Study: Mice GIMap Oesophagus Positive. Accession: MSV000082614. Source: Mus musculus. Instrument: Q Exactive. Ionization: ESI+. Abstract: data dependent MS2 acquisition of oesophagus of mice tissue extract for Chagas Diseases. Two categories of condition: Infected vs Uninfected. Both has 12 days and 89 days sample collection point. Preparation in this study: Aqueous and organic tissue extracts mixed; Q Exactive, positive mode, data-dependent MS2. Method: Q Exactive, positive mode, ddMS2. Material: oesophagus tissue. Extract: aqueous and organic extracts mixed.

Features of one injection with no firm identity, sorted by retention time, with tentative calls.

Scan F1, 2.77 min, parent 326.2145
67.0544;15 <C5H7+>
69.0700;17 <C5H9+>
81.0699;100 <C6H9+>
93.0700;19 <C7H9+>
95.0856;43 <C7H11+>
109.1013;24 <C8H13+>
121.1012;22 <C9H13+>
122.0271;32 <C3H8NO2S+>
123.1169;16 <C9H15+>
149.1326;25 <C11H17+>
Call: Likely S-farnesylcysteine, CC(C)=CCCC(C)=CCCC(C)=CCSCC(N)C(=O)O (C18H31NO2S, [M+H]+). Likely class: Prenol lipids.
Candidates for C18H31NO2S [M+H]+, with the chance of each: S-farnesylcysteine, CC(C)=CCCC(C)=CCCC(C)=CCSCC(N)C(=O)O: 70% | CC(C)=CCCC(C)=CCCC(C)=CCNC(CS)C(=O)O: 8% | other: 22%

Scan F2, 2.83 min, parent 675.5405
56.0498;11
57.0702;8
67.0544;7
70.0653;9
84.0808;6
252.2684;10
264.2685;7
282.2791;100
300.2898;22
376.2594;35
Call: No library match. Formula: undetermined. Low-mass fragments fit 84.0808 C5H10N+, 70.0653 C4H8N+, 67.0544 C5H7+, 57.0702 C4H9+, 56.0498 C3H6N+.

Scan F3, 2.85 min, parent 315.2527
55.0546;29 <C4H7+>
67.0544;72 <C5H7+>
69.0700;31 <C5H9+>
79.0542;31 <C6H7+>
81.0700;100 <C6H9+>
93.0700;34 <C7H9+>
95.0855;70 <C7H11+>
109.1014;29 <C8H13+>
279.2321;97 <C18H31O2+>
297.2981;85
Call: Ion C18H35O4+, likely [M+H]+ of C18H34O4; structure open. Likely class: Fatty Acyls.

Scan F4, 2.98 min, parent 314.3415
55.0546;3 <C4H7+>
57.0702;14 <C4H9+>
58.0655;2 <C3H8N+>
62.0603;6 <C2H8NO+>
69.0701;3 <C5H9+>
71.0856;7 <C5H11+>
83.0856;2 <C6H11+>
85.1012;3 <C6H13+>
296.3312;26 <C20H42N+>
314.3417;100 <C20H44NO+ precursor>
Call: A weak lead: SPB 20:0;O, C20H43NO, [M+H]+.

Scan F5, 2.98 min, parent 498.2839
57.0702;31 <C4H9+>
71.0856;18 <C5H11+>
88.0393;73 <C3H6NO2+>
98.9842;33 <H4O4P+>
104.1070;20 <C5H14NO+>
106.0499;29 <C3H8NO3+>
155.0103;27 <C3H8O5P+>
184.0734;15 <C5H15NO4P+>
313.2737;100 <C19H37O3+>
393.2400;25 <C19H38O6P+>
Call: A weak lead: LPS 16:0, C22H44NO9P, [M+H]+.

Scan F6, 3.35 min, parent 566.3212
67.0544;6 <C5H7+>
79.0543;6 <C6H7+>
81.0700;6 <C6H9+>
86.0965;36 <C5H12N+>
91.0543;9 <C7H7+>
104.1070;100 <C5H14NO+>
146.9818;26 <C2H5NaO4P+>
184.0740;7
507.2486;55 <C25H41NaO7P+>
566.3203;23 <C28H50NNaO7P+ precursor>
Call: A weak lead: LPC 20:4, C28H50NO7P, [M+Na]+.

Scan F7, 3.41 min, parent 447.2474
57.0702;9 <C4H9+>
67.0541;2 <C5H7+>
71.0856;5 <C5H11+>
85.1015;3 <C6H13+>
95.0856;3 <C7H11+>
134.9818;15 <CH5NaO4P+>
184.0735;3 <C9H12O4+•>
209.0186;2 <C4H11NaO6P+>
313.2738;10 <C19H37O3+>
447.2478;100 <C20H41NaO7P+ precursor>
Call: Tentatively CCCCCCCCCCCCCCCC(=O)OCC(O)COP(=O)(O)OC or a related isomer (C20H41O7P, [M+Na]+). Likely class: Glycerophospholipids.
Candidates for C20H41O7P [M+Na]+, with the chance of each: CCCCCCCCCCCCCCCC(=O)OCC(O)COP(=O)(O)OC: 52% | CCCCCCCCCCCCCCCC(=O)OC(CO)COP(=O)(O)OC (in silico): 5% | other: 43%

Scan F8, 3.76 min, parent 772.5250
67.0544;11 <C5H7+>
79.0543;8 <C6H7+>
81.0699;7 <C6H9+>
86.0964;33 <C5H12N+>
91.0542;11 <C7H7+>
93.0699;7 <C7H9+>
124.9998;22 <C2H6O4P+>
184.0734;100 <C5H15NO4P+>
385.2735;29 <C25H37O3+>
388.2610;9 <C20H39NO4P+>
Call: Ion formula probably C45H75NO7P+. Another ion of the same compound would help confirm this.

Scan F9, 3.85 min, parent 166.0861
83.0604;8
103.0544;6 <C8H7+>
107.0602;3
120.0808;100 <C8H10N+ phenylalanine immonium>
123.0916;4
124.0869;42
125.0823;4
138.0810;3
142.9668;3
166.0857;4 <C9H12NO2+ precursor>
Call: Likely Phenylalanine, NC(Cc1ccccc1)C(=O)O (C9H11NO2, [M+H]+). Likely class: Carboxylic acids and derivatives.
Candidates for C9H11NO2 [M+H]+, with the chance of each: Phenylalanine, NC(Cc1ccccc1)C(=O)O: 89% | other: 11%

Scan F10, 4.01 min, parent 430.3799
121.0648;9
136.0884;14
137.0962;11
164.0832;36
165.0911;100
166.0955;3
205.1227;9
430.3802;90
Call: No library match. Formula: undetermined. Low-mass fragments fit 137.0962 C9H13O+, 121.0648 C8H9O+.

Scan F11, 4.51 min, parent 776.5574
67.0544;36 <C5H7+>
79.0543;32 <C6H7+>
81.0699;27 <C6H9+>
91.0542;42 <C7H7+>
93.0699;25 <C7H9+>
95.0855;18 <C7H11+>
105.0699;18 <C8H9+>
385.2735;100 <C25H37O3+>
387.2892;14 <C25H39O3+>
392.2920;30 <C20H43NO4P+>
Call: Ion formula probably C45H79NO7P+. Likely class: Glycerophospholipids.

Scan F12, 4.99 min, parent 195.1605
70.0651;52 <C4H8N+>
89.0595;45
109.0761;46 <C6H9N2+>
110.0712;47 <C5H8N3+>
111.0916;66 <C6H11N2+>
138.0663;50
146.0963;48
149.0825;63
174.1277;53
195.1605;100 <C10H19N4+ precursor>
Call: Ion formula probably C10H19N4+. A better scan would help confirm this.

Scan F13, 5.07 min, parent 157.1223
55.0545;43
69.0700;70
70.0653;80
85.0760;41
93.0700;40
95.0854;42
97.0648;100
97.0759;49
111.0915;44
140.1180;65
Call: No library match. Formula: undetermined. Low-mass fragments fit 140.1180 C7H14N3+, 111.0915 C6H11N2+, 97.0759 C5H9N2+, 97.0648 C6H9O+, 95.0854 C7H11+, 85.0760 C4H9N2+, 69.0700 C5H9+, 55.0545 C4H7+.

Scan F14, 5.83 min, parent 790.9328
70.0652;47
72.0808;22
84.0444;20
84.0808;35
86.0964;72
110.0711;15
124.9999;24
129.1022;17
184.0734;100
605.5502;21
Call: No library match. Formula: undetermined. Low-mass fragments fit 129.1022 C6H13N2O+, 110.0711 C5H8N3+, 86.0964 C5H12N+, 84.0808 C5H10N+, 84.0444 C4H6NO+, 72.0808 C4H10N+, 70.0652 C4H8N+.

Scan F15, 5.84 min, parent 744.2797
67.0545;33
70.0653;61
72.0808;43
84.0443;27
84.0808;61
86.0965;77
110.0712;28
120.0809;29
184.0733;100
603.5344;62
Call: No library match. Formula: undetermined. Low-mass fragments fit 120.0809 C8H10N+, 110.0712 C5H8N3+, 86.0965 C5H12N+, 84.0808 C5H10N+, 84.0443 C4H6NO+, 72.0808 C4H10N+, 70.0653 C4H8N+, 67.0545 C5H7+.

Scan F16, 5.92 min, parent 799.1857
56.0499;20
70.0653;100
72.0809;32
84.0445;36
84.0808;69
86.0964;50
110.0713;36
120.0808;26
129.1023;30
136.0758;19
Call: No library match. Formula: undetermined. Low-mass fragments fit 136.0758 C8H10NO+, 129.1023 C6H13N2O+, 120.0808 C8H10N+, 110.0713 C5H8N3+, 86.0964 C5H12N+, 84.0808 C5H10N+, 84.0445 C4H6NO+, 72.0809 C4H10N+, 70.0653 C4H8N+, 56.0499 C3H6N+.

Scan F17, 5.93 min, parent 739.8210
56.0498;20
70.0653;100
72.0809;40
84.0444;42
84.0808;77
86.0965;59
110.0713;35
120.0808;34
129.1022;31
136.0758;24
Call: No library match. Formula: undetermined. Low-mass fragments fit 136.0758 C8H10NO+, 129.1022 C6H13N2O+, 120.0808 C8H10N+, 110.0713 C5H8N3+, 86.0965 C5H12N+, 84.0808 C5H10N+, 84.0444 C4H6NO+, 72.0809 C4H10N+, 70.0653 C4H8N+, 56.0498 C3H6N+.

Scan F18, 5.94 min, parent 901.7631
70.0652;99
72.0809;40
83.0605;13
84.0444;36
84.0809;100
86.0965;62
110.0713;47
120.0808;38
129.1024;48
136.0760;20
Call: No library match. Formula: undetermined. Low-mass fragments fit 136.0760 C8H10NO+, 129.1024 C6H13N2O+, 120.0808 C8H10N+, 110.0713 C5H8N3+, 86.0965 C5H12N+, 84.0809 C5H10N+, 84.0444 C4H6NO+, 83.0605 C4H7N2+, 72.0809 C4H10N+, 70.0652 C4H8N+.

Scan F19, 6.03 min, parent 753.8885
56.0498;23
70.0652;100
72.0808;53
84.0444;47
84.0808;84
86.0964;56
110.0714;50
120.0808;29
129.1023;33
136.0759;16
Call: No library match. Formula: undetermined. Low-mass fragments fit 136.0759 C8H10NO+, 129.1023 C6H13N2O+, 120.0808 C8H10N+, 110.0714 C5H8N3+, 86.0964 C5H12N+, 84.0808 C5H10N+, 84.0444 C4H6NO+, 72.0808 C4H10N+, 70.0652 C4H8N+, 56.0498 C3H6N+.

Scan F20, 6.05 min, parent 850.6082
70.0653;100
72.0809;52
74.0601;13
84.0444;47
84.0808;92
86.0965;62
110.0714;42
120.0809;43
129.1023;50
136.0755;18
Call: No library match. Formula: undetermined. Low-mass fragments fit 136.0755 C8H10NO+, 129.1023 C6H13N2O+, 120.0809 C8H10N+, 110.0714 C5H8N3+, 86.0965 C5H12N+, 84.0808 C5H10N+, 84.0444 C4H6NO+, 74.0601 C3H8NO+, 72.0809 C4H10N+, 70.0653 C4H8N+.

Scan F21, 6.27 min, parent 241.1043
55.0545;7 <C4H7+>
57.0703;9 <C4H9+>
67.0544;8 <C5H7+>
69.0701;9 <C5H9+>
81.0697;9 <C6H9+>
93.0697;8 <C7H9+>
95.0855;10 <C7H11+>
194.9436;14
217.9594;10
241.1045;100 <C10H18NaO5+ precursor>
Call: Ion formula probably C10H18NaO5+. A better scan would help confirm this.

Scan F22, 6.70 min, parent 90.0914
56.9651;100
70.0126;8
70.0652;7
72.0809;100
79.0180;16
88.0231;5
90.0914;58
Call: Ion C4H12NO+, likely [M+H]+ of C4H11NO; structure open.

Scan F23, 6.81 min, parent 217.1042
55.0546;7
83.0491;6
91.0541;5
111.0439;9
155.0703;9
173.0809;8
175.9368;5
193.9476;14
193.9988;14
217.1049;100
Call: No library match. Formula: undetermined. Low-mass fragments fit 173.0809 C8H13O4+, 91.0541 C7H7+, 55.0546 C4H7+.

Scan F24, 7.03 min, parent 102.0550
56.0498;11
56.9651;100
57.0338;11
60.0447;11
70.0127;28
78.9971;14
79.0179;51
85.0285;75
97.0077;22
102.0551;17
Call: Ion formula probably C4H8NO2+. Some main peaks are unassigned, so the spectrum may be mixed.

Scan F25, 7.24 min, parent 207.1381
67.0544;47 <C5H7+>
79.0541;38 <C6H7+>
81.0700;55 <C6H9+>
91.0541;53 <C7H7+>
93.0701;47 <C7H9+>
95.0856;53 <C7H11+>
105.0699;37 <C8H9+>
135.0234;100
147.1172;36 <C11H15+>
207.1374;60 <C13H19O2+ precursor>
Call: Composition C13H19O2+; not identified further.

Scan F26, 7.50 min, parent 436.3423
57.0702;9 <C4H9+>
71.0857;15 <C5H11+>
149.0234;100 <C8H5O3+>
167.0341;12 <C8H7O4+>
Call: Ion C26H46NO4+, likely [M+NH4]+ of C26H42O4; structure open. Likely class: Benzene and substituted derivatives.
Candidates for C26H42O4 [M+NH4]+, with the chance of each: Dinonyl phthalate, CCCCCCCCCOC(=O)c1ccccc1C(=O)OCCCCCCCCC: 11% | Octyl decyl phthalate, CCCCCCCCCCOC(=O)c1ccccc1C(=O)OCCCCCCCC: 5% | 1-O-heptyl 2-O-undecyl benzene-1,2-dicarboxylate, CCCCCCCCCCCOC(=O)c1ccccc1C(=O)OCCCCCCC: 4% | bis(2-ethylheptyl) benzene-1,2-dicarboxylate, CCCCCC(CC)COC(=O)c1ccccc1C(=O)OCC(CC)CCCCC: 3% | other: 77%
